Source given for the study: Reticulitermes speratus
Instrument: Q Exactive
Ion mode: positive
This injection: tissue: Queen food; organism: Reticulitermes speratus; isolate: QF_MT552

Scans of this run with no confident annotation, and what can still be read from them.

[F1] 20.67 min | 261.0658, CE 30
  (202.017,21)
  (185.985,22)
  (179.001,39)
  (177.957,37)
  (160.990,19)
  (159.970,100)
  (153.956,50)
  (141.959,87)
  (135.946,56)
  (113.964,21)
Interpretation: Probably not a sample metabolite as such: iron adduct ion, FeC9H19NO4+. Estimated probability 0.83.

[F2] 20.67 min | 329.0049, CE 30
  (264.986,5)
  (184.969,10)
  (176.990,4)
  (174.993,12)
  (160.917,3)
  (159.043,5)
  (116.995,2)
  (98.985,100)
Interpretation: Reads as inorganic or metal-containing ion. This scan alone may not settle the call. Estimated probability 0.78.

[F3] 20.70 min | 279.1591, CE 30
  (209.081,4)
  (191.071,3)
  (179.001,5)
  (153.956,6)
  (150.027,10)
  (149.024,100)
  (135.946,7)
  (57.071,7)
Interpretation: [M+H]+ of C16H22O4; a weak lead is Dibutyl phthalate, CCCCOC(=O)c1ccccc1C(=O)OCCCC or something close to it. Class: Benzene and substituted derivatives. Estimated probability 0.54.
Peaks: m/z 149.024 C8H5O3+ (C8H18O lost); m/z 57.071 C4H9+
Structure candidates for C16H22O4 [M+H]+, most likely first: Dibutyl phthalate, CCCCOC(=O)c1ccccc1C(=O)OCCCC 54%; Diisobutyl phthalate, CC(C)COC(=O)c1ccccc1C(=O)OCC(C)C 11%; not listed 35%

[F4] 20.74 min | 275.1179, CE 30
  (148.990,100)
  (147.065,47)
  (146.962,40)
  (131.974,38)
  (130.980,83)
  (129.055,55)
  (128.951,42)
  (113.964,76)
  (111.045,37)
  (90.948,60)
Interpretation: Probably not a sample metabolite as such: iron adduct ion, FeC11H25NO3+. Estimated probability 0.91.

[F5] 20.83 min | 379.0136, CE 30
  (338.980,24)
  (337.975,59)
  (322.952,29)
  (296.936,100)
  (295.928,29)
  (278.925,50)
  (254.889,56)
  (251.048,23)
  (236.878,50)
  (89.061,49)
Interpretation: Reads as inorganic or metal-containing ion. Estimated probability 0.80.

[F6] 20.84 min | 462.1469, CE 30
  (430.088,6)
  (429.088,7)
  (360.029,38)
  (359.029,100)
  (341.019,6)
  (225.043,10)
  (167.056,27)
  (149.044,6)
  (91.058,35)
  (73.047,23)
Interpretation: Reads as siloxane background ion. Estimated probability 0.95.

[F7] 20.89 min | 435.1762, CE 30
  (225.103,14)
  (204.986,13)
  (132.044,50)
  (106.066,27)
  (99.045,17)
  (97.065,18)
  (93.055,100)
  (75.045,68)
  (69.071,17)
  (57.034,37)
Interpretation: Best ion formula, uncertain: C21H27N2O8+. Estimated probability 0.63.
Peaks: m/z 225.103 C14H13N2O+; m/z 204.986 C5H3NO8+•; m/z 132.044 C8H6NO+; m/z 106.066 C7H8N+; m/z 99.045 C5H7O2+; m/z 97.065 C6H9O+; m/z 93.055 C3H9O3+; m/z 75.045 C3H7O2+; m/z 69.071 C5H9+; m/z 57.034 C3H5O+
Structure candidates for C21H26N2O8 [M+H]+, most likely first: O=C(Nc1ccc(Cc2ccc(NC(=O)OCC(O)CO)cc2)cc1)OCC(O)CO (in silico) 18%; not listed 82%

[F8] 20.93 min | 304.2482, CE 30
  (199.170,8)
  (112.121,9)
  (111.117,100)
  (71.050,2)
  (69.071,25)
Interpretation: [M+NH4]+ of C16H30O4, probably 2,2,4-Trimethyl-1,3-pentadienol diisobutyrate, CC(C)C(=O)OCC(C)(C)C(OC(=O)C(C)C)C(C)C. Estimated probability 0.87.
Peaks: m/z 199.170 C12H23O2+ (C4H11NO2 lost); m/z 111.117 C8H15+ (C8H19NO4 lost); m/z 69.071 C5H9+
Structure candidates for C16H30O4 [M+NH4]+, most likely first: 2,2,4-Trimethyl-1,3-pentadienol diisobutyrate, CC(C)C(=O)OCC(C)(C)C(OC(=O)C(C)C)C(C)C 87%; (3-butanoyloxy-2,2,4-trimethylpentyl) butanoate, CCCC(=O)OCC(C)(C)C(OC(=O)CCC)C(C)C 4%; not listed 9%

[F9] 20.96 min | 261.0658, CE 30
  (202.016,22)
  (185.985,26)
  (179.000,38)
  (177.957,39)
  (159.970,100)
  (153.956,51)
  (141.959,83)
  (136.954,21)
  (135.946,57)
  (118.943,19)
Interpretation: Probably not a sample metabolite as such: iron adduct ion, FeC9H19NO4+. Estimated probability 0.83.

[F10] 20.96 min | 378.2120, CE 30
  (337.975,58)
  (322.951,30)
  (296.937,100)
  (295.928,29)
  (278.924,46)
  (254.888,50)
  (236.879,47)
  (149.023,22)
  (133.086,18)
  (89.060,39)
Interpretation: No confident match or formula.

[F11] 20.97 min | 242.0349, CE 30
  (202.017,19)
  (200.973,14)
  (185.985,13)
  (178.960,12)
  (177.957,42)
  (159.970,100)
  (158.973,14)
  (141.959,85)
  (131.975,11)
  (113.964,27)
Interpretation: Reads as inorganic or metal-containing ion. Estimated probability 0.80.

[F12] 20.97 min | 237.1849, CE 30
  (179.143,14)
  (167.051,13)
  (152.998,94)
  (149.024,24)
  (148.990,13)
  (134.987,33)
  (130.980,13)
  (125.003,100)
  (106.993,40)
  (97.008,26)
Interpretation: Best ion formula, uncertain: C15H25O2+. This spectrum alone may not be enough to confirm it. Much of the strong signal is not assigned to this ion. The spectrum may be mixed.

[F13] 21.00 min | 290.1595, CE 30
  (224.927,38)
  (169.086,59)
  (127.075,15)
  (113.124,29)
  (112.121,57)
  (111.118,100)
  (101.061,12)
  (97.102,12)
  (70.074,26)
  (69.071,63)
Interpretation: Best ion formula, uncertain: C13H24NO6+. Estimated probability 0.64.
Peaks: m/z 169.086 C9H13O3+ (C4H11NO3 lost); m/z 127.075 C7H11O2+ (C6H13NO4 lost); m/z 111.118 C8H15+ (C5H9NO6 lost); m/z 101.061 C5H9O2+ (C8H15NO4 lost); m/z 97.102 C7H13+ (C6H11NO6 lost); m/z 69.071 C5H9+

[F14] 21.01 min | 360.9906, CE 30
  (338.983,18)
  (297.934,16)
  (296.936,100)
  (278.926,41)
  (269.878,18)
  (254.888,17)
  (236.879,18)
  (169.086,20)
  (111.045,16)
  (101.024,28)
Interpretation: Reads as inorganic or metal-containing ion. Estimated probability 0.80.

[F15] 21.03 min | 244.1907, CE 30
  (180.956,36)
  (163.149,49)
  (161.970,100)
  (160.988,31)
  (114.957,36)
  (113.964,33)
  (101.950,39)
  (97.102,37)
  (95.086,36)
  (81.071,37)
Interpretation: Best ion formula, uncertain: C13H26NO3+. This spectrum alone may not be enough to confirm it. Much of the strong signal is not assigned to this ion.
